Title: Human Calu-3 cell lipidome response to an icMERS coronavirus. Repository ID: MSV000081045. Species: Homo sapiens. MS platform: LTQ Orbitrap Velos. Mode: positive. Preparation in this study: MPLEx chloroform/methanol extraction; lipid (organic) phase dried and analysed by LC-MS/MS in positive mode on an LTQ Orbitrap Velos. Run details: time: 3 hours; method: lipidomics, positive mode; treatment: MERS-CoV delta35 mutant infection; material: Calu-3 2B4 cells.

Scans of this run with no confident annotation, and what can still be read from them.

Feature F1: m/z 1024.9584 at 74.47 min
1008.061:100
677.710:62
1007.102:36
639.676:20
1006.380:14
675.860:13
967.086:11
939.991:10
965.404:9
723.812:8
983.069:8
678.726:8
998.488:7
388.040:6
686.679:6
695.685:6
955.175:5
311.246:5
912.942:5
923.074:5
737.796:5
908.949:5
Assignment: Tentative composition C67H126NO5+. A better scan would help confirm this.

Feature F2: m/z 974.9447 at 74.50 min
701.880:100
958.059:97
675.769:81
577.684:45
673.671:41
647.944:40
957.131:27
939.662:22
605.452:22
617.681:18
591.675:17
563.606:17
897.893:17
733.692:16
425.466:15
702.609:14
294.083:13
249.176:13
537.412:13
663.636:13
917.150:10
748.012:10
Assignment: Tentative composition C63H124NO5+. A better scan would help confirm this.

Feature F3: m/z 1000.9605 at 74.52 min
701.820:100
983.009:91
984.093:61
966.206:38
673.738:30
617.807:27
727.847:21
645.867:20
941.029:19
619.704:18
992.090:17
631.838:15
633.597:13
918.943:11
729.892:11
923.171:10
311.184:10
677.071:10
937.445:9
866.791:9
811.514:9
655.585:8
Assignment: Tentative composition C65H126NO5+. A better scan would help confirm this.

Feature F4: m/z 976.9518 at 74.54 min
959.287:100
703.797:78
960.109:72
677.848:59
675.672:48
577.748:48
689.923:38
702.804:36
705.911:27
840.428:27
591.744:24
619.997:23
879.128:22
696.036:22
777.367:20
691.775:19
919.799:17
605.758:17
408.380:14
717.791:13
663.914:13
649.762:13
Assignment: Tentative composition C63H124NO5+. The selected precursor is its M+2 isotope peak.

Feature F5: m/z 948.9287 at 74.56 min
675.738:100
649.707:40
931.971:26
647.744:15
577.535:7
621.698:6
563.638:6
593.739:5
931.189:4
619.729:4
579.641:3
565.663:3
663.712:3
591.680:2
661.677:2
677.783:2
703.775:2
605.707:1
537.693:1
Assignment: Tentative composition C61H122NO5+.
Assigned peaks: 647.744 = C46H95+ | 675.738 = C47H95O+

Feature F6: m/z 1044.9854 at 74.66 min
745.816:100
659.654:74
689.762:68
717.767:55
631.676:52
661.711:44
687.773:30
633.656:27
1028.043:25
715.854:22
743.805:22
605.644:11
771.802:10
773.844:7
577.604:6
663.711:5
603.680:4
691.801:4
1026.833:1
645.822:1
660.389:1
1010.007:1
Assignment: Tentative composition C67H130NO6+.

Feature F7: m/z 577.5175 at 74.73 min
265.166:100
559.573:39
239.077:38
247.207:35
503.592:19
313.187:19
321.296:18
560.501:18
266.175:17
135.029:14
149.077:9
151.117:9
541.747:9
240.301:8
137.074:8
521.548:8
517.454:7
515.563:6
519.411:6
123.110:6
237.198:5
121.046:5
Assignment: Composition C37H69O4+; not identified further. A better scan would help confirm this. Some main peaks are unassigned, so the spectrum may be mixed.

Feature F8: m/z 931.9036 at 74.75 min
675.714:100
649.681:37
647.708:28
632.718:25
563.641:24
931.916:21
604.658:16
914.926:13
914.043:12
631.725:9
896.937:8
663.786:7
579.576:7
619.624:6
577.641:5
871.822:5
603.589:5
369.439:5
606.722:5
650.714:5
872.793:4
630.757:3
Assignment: Tentative composition C61H119O5+. A better scan would help confirm this.

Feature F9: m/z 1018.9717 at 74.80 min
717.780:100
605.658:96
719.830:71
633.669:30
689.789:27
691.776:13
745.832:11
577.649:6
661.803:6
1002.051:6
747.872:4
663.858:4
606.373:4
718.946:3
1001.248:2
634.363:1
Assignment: Tentative composition C65H128NO6+.

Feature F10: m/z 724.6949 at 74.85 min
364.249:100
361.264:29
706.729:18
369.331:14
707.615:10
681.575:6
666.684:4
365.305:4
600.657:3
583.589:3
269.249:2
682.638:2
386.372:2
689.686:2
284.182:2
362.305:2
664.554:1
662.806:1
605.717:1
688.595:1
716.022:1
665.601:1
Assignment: Tentative composition C49H90NO2+. A better scan would help confirm this. Some main peaks are unassigned, so the spectrum may be mixed.

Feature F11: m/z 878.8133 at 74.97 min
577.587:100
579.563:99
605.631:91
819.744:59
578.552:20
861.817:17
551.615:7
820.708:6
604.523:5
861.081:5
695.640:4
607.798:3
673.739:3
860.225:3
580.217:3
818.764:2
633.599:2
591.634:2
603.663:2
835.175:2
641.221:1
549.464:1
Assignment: Tentative composition C55H108NO6+.

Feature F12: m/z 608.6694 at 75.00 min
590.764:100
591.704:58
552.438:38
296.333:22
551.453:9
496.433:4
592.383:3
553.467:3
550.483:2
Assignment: Tentative composition C41H86NO+. A better scan would help confirm this.

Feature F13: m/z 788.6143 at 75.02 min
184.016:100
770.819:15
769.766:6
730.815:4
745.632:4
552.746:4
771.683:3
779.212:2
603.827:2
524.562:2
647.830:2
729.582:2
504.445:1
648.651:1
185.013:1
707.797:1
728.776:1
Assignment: Probably PC 36:1, C44H86NO8P, as [M+H]+.
Assigned peaks: 184.016 = C7H7NO3P+

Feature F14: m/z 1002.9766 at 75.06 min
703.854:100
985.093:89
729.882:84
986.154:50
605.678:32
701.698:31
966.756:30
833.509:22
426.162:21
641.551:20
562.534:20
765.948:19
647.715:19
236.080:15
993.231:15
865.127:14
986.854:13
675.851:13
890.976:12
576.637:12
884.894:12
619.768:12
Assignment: Tentative composition C65H128NO5+. A better scan would help confirm this.

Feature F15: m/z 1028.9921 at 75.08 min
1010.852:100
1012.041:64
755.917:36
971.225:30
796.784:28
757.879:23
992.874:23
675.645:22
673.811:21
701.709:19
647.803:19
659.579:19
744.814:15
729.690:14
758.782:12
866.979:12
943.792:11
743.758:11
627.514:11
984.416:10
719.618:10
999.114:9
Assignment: Tentative composition C67H130NO5+. A better scan would help confirm this.
